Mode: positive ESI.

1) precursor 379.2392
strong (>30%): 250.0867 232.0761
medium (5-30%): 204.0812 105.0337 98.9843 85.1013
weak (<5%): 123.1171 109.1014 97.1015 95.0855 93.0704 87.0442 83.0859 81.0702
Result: Best structure, with high confidence: Octocrylene, CCCCC(CC)COC(=O)C(C#N)=C(c1ccccc1)c1ccccc1 (C24H27NO2, [M+NH4]+). Much of the strong signal is not assigned to this ion. Retention 7.3 min.

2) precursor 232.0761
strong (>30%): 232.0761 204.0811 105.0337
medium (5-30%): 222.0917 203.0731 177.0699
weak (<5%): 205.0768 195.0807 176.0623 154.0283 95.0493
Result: Likely 2-Cyano-3,3-diphenylacrylic acid, N#CC(C(=O)O)=C(c1ccccc1)c1ccccc1 (C16H11NO2, [M+H-H2O]+). Likely class: Benzene and substituted derivatives. (p = 0.80). Retention 7.3 min.
Structure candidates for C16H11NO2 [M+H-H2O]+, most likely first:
  2-Cyano-3,3-diphenylacrylic acid, N#CC(C(=O)O)=C(c1ccccc1)c1ccccc1, p=80%
  not listed, p=20%
Peaks:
  232.0761 = C16H10NO+ precursor
  204.0811 = C15H10N+
  203.0731 = C15H9N+•
  177.0699 = C14H9+
  105.0337 = C7H5O+

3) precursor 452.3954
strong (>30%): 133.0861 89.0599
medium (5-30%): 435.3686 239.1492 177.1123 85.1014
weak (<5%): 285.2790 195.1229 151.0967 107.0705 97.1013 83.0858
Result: Tentatively CCCCCCCCCCCCCCOCCOCCOCCOCCOCCO or a related isomer (C24H50O6, [M+NH4]+). Likely class: Organooxygen compounds. (p = 0.54). Retention 7.3 min.
Structure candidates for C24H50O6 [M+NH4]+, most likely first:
  CCCCCCCCCCCCCCOCCOCCOCCOCCOCCO, p=54%
  not listed, p=46%
Peaks:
  435.3686 = C24H51O6+
  239.1492 = C10H23O6+
  85.1014 = C6H13+

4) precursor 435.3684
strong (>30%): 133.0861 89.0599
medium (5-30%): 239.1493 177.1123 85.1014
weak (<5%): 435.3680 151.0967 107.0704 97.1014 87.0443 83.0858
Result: Tentatively CCCCCCCCCCCCCCOCCOCCOCCOCCOCCO or a related isomer (C24H50O6, [M+H]+). Likely class: Organooxygen compounds. (p = 0.57). Retention 7.3 min.
Structure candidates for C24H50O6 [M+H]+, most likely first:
  CCCCCCCCCCCCCCOCCOCCOCCOCCOCCO, p=57%
  not listed, p=43%
Peaks:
  435.3680 = C24H51O6+ precursor
  239.1493 = C10H23O6+
  97.1014 = C7H13+
  85.1014 = C6H13+

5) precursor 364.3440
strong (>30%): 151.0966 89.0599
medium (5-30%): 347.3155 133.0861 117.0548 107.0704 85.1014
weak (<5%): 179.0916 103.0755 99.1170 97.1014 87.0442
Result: Tentatively 2-[2-(2-tetradecoxyethoxy)ethoxy]ethanol, CCCCCCCCCCCCCCOCCOCCOCCO or a related isomer (C20H42O4, [M+NH4]+). (p = 0.60). Retention 7.3 min.
Structure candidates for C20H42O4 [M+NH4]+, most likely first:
  2-[2-(2-tetradecoxyethoxy)ethoxy]ethanol, CCCCCCCCCCCCCCOCCOCCOCCO, p=60%
  not listed, p=40%
Peaks:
  347.3155 = C20H43O4+
  151.0966 = C6H15O4+
  117.0548 = C5H9O3+
  107.0704 = C4H11O3+
  85.1014 = C6H13+

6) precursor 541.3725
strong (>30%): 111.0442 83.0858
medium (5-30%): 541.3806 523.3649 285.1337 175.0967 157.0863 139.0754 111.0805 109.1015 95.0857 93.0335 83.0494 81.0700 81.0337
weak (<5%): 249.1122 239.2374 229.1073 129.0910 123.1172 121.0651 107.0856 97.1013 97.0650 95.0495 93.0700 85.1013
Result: Tentative composition C30H53O8+. Another ion of the same compound would help confirm this. (p = 0.62). Retention 7.3 min.
Peaks:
  541.3806 = C30H53O8+ precursor
  523.3649 = C30H51O7+
  285.1337 = C14H21O6+
  175.0967 = C8H15O4+
  157.0863 = C8H13O3+
  139.0754 = C8H11O2+
  129.0910 = C7H13O2+
  111.0805 = C7H11O+
  111.0442 = C6H7O2+
  109.1015 = C8H13+
  97.1013 = C7H13+
  95.0857 = C7H11+
  93.0700 = C7H9+
  93.0335 = C6H5O+
  85.1013 = C6H13+
  83.0858 = C6H11+
  83.0494 = C5H7O+
  81.0700 = C6H9+
  81.0337 = C5H5O+

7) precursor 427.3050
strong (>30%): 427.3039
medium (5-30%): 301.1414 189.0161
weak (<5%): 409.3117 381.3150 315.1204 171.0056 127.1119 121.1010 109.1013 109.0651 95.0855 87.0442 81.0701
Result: Tentative composition C24H43O6+. This scan alone may not settle the call. Retention 7.3 min.

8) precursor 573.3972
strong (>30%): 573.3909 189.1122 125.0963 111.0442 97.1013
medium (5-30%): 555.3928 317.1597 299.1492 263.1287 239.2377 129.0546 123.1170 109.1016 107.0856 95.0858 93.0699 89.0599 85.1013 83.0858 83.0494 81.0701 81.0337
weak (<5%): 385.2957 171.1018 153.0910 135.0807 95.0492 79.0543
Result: Ranked ion formulas (unconfirmed): C29H58NaO9+ 0.13. Low-mass fragments fit 129.0546 C6H9O3+, 125.0963 C8H13O+, 123.1170 C9H15+, 111.0442 C6H7O2+, 109.1016 C8H13+, 107.0856 C8H11+, 97.1013 C7H13+, 95.0858 C7H11+, 93.0699 C7H9+, 89.0599 C4H9O2+, 85.1013 C6H13+, 83.0858 C6H11+, 83.0494 C5H7O+, 81.0701 C6H9+, 81.0337 C5H5O+. Retention 7.3 min.

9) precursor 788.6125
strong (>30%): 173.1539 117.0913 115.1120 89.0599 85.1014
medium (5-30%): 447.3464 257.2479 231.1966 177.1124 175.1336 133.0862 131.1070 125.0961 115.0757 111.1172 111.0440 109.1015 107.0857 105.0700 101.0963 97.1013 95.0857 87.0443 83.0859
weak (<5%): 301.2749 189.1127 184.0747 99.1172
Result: Ion C40H86NO13+, likely [M+NH4]+ of C40H82O13; structure open. Likely class: Organooxygen compounds. (p = 0.90). Retention 7.4 min.
Peaks:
  301.2749 = C18H37O3+
  257.2479 = C16H33O2+
  231.1966 = C13H27O3+
  189.1127 = C9H17O4+
  177.1124 = C8H17O4+
  175.1336 = C9H19O3+
  173.1539 = C10H21O2+
  133.0862 = C6H13O3+
  131.1070 = C7H15O2+
  125.0961 = C8H13O+
  117.0913 = C6H13O2+
  115.1120 = C7H15O+
  115.0757 = C6H11O2+
  111.1172 = C8H15+
  111.0440 = C6H7O2+
  109.1015 = C8H13+
  107.0857 = C8H11+
  105.0700 = C8H9+
  101.0963 = C6H13O+
  99.1172 = C7H15+
  97.1013 = C7H13+
  95.0857 = C7H11+
  89.0599 = C4H9O2+
  87.0443 = C4H7O2+
  85.1014 = C6H13+
  83.0859 = C6H11+

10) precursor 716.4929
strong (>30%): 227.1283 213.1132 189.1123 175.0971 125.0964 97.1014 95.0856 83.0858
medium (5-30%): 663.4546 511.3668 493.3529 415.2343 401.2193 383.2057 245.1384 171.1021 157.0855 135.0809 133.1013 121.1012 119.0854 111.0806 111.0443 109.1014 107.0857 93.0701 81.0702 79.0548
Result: Ion C38H70NO11+, likely [M+NH4]+ of C38H66O11; structure open. (p = 0.90). Retention 7.4 min.
Peaks:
  493.3529 = C29H49O6+
  415.2343 = C21H35O8+
  245.1384 = C12H21O5+
  227.1283 = C12H19O4+
  213.1132 = C11H17O4+
  189.1123 = C9H17O4+
  175.0971 = C8H15O4+
  171.1021 = C9H15O3+
  157.0855 = C8H13O3+
  135.0809 = C9H11O+
  133.1013 = C10H13+
  125.0964 = C8H13O+
  121.1012 = C9H13+
  119.0854 = C9H11+
  111.0806 = C7H11O+
  111.0443 = C6H7O2+
  109.1014 = C8H13+
  107.0857 = C8H11+
  97.1014 = C7H13+
  95.0856 = C7H11+
  93.0701 = C7H9+
  83.0858 = C6H11+
  81.0702 = C6H9+
  79.0548 = C6H7+

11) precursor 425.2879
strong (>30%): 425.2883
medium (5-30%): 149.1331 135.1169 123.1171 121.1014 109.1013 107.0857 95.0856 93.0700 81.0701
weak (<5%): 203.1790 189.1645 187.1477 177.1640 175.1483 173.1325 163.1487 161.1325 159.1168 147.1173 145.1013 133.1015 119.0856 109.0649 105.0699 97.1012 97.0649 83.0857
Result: Ranked ion formulas (unconfirmed): C28H41OS+ 0.16; C22H42NaO6+ 0.14. Low-mass fragments fit 173.1325 C13H17+, 163.1487 C12H19+, 161.1325 C12H17+, 159.1168 C12H15+, 149.1331 C11H17+, 147.1173 C11H15+, 145.1013 C11H13+, 135.1169 C10H15+, 133.1015 C10H13+, 123.1171 C9H15+, 121.1014 C9H13+, 119.0856 C9H11+, 109.1013 C8H13+, 109.0649 C7H9O+, 107.0857 C8H11+, 105.0699 C8H9+, 97.1012 C7H13+, 97.0649 C6H9O+, 95.0856 C7H11+, 93.0700 C7H9+, 83.0857 C6H11+, 81.0701 C6H9+. Retention 7.4 min.

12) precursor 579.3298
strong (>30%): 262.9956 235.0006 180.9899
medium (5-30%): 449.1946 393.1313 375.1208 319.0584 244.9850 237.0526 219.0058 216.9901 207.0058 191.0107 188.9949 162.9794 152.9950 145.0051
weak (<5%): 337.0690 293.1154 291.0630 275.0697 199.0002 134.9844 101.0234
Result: Tentative composition C28H52O10P+. (p = 0.67). Retention 7.4 min.
Peaks:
  449.1946 = C20H34O9P+
  393.1313 = C16H26O9P+
  293.1154 = C12H22O6P+
  262.9956 = C8H8O8P+
  244.9850 = C8H6O7P+
  237.0526 = C8H14O6P+
  235.0006 = C7H8O7P+
  219.0058 = C7H8O6P+
  216.9901 = C7H6O6P+
  207.0058 = C6H8O6P+
  191.0107 = C6H8O5P+
  188.9949 = C6H6O5P+
  180.9899 = C4H6O6P+
  162.9794 = C4H4O5P+
  152.9950 = C3H6O5P+
  145.0051 = C5H6O3P+

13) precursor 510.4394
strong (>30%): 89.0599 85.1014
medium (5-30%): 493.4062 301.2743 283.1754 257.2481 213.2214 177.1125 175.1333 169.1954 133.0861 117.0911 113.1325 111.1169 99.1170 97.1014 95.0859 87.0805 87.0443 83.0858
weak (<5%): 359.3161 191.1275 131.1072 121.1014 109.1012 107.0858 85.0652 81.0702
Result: Tentatively CCCCCCCCCCCCCCCOCCOCCOCCOCCOCCOCCO or a related isomer (C27H56O7, [M+NH4]+). (p = 0.52). Retention 7.4 min.
Peaks:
  283.1754 = C12H27O7+
  257.2481 = C16H33O2+
  213.2214 = C14H29O+
  175.1333 = C9H19O3+
  169.1954 = C12H25+
  121.1014 = C9H13+
  117.0911 = C6H13O2+
  113.1325 = C8H17+
  111.1169 = C8H15+
  109.1012 = C8H13+
  99.1170 = C7H15+
  97.1014 = C7H13+
  95.0859 = C7H11+
  87.0805 = C5H11O+
  87.0443 = C4H7O2+
  85.1014 = C6H13+
  83.0858 = C6H11+
  81.0702 = C6H9+

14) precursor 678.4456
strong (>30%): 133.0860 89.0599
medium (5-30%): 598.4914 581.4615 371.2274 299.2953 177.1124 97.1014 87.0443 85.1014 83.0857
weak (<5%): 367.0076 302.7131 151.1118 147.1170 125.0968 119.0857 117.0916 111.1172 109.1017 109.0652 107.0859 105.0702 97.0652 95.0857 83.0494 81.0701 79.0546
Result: Ion C31H68NO12S+, likely [M+NH4]+ of C31H64O12S; structure open. (p = 0.75). Retention 7.4 min.
Structure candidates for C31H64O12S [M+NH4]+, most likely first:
  CCCCCCCCCCCCCCCOCCOCCOCCOCCOCCOCCOCCOCCOS(=O)(=O)O (in silico), p=17%
  not listed, p=83%
Peaks:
  581.4615 = C31H65O9+
  371.2274 = C16H35O9+
  299.2953 = C19H39O2+
  177.1124 = C8H17O4+
  133.0860 = C6H13O3+
  125.0968 = C8H13O+
  119.0857 = C9H11+
  109.1017 = C8H13+
  107.0859 = C8H11+
  97.1014 = C7H13+
  95.0857 = C7H11+
  89.0599 = C4H9O2+
  87.0443 = C4H7O2+
  85.1014 = C6H13+
  83.0857 = C6H11+

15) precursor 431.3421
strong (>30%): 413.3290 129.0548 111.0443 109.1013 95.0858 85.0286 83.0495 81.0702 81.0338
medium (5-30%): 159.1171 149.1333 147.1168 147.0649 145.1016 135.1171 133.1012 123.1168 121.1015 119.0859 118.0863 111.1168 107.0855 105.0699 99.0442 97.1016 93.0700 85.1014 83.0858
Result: Low-mass fragments fit 159.1171 C12H15+, 147.1168 C11H15+, 145.1016 C11H13+, 135.1171 C10H15+, 133.1012 C10H13+, 129.0548 C6H9O3+, 123.1168 C9H15+, 121.1015 C9H13+, 119.0859 C9H11+, 118.0863 C5H12NO2+, 111.1168 C8H15+, 111.0443 C6H7O2+, 109.1013 C8H13+, 107.0855 C8H11+, 105.0699 C8H9+, 99.0442 C5H7O2+, 97.1016 C7H13+, 95.0858 C7H11+, 93.0700 C7H9+, 85.1014 C6H13+, 85.0286 C4H5O2+, 83.0858 C6H11+, 83.0495 C5H7O+, 81.0702 C6H9+, 81.0338 C5H5O+. Retention 7.4 min.

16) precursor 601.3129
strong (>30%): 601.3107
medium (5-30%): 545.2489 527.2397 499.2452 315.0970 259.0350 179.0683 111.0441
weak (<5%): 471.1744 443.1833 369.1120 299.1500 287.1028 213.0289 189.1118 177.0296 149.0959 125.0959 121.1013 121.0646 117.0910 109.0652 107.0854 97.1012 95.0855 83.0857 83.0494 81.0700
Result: Ion C28H51NaO10P+, likely [M+Na]+ of C28H51O10P; structure open. This scan alone may not settle the call. (p = 0.79). Retention 7.4 min.
Peaks:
  601.3107 = C28H51NaO10P+ precursor
  545.2489 = C24H43NaO10P+
  527.2397 = C24H41NaO9P+
  315.0970 = C12H21NaO6P+
  299.1500 = C15H23O6+
  287.1028 = C11H21NaO5P+
  259.0350 = C8H13NaO6P+
  213.0289 = C7H11NaO4P+
  189.1118 = C9H17O4+
  179.0683 = C8H12NaO3+
  177.0296 = C4H11NaO4P+
  149.0959 = C10H13O+
  125.0959 = C8H13O+
  121.1013 = C9H13+
  121.0646 = C8H9O+
  117.0910 = C6H13O2+
  111.0441 = C6H7O2+
  109.0652 = C7H9O+
  107.0854 = C8H11+
  97.1012 = C7H13+
  95.0855 = C7H11+
  83.0857 = C6H11+
  83.0494 = C5H7O+
  81.0700 = C6H9+

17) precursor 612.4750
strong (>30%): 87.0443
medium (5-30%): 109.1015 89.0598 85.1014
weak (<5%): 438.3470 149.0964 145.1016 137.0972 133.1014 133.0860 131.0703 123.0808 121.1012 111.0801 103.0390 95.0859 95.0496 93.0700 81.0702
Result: Ranked ion formulas (unconfirmed): C37H62N3O4+ 0.45. Low-mass fragments fit 109.1015 C8H13+, 89.0598 C4H9O2+, 87.0443 C4H7O2+, 85.1014 C6H13+. Retention 7.5 min.

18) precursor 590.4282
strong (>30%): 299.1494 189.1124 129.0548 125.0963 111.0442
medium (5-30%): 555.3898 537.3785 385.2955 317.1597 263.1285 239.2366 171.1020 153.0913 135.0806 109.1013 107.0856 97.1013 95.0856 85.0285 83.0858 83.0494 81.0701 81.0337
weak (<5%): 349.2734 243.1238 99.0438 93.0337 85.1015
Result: Ion C31H60NO9+, likely [M+NH4]+ of C31H56O9; structure open. (p = 0.82). Retention 7.5 min.
Peaks:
  555.3898 = C31H55O8+
  537.3785 = C31H53O7+
  385.2955 = C22H41O5+
  317.1597 = C15H25O7+
  299.1494 = C15H23O6+
  263.1285 = C15H19O4+
  243.1238 = C12H19O5+
  239.2366 = C16H31O+
  189.1124 = C9H17O4+
  171.1020 = C9H15O3+
  153.0913 = C9H13O2+
  135.0806 = C9H11O+
  129.0548 = C6H9O3+
  125.0963 = C8H13O+
  111.0442 = C6H7O2+
  109.1013 = C8H13+
  107.0856 = C8H11+
  97.1013 = C7H13+
  95.0856 = C7H11+
  93.0337 = C6H5O+
  85.1015 = C6H13+
  85.0285 = C4H5O2+
  83.0858 = C6H11+
  83.0494 = C5H7O+
  81.0701 = C6H9+
  81.0337 = C5H5O+

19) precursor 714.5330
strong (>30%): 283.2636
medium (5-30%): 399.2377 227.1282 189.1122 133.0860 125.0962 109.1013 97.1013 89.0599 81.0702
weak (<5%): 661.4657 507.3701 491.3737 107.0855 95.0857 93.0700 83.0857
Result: Ranked ion formulas (unconfirmed): C43H72NO7+ 0.29. Low-mass fragments fit 133.0860 C6H13O3+, 125.0962 C8H13O+, 109.1013 C8H13+, 97.1013 C7H13+, 89.0599 C4H9O2+, 81.0702 C6H9+. Retention 7.5 min.

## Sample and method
Source given for the study: Homo sapiens
Mass spectrometer: Q Exactive
This injection: setting: house; material: surface swab; extract: ethanol
Dataset: Homechem LCMS data
Accession: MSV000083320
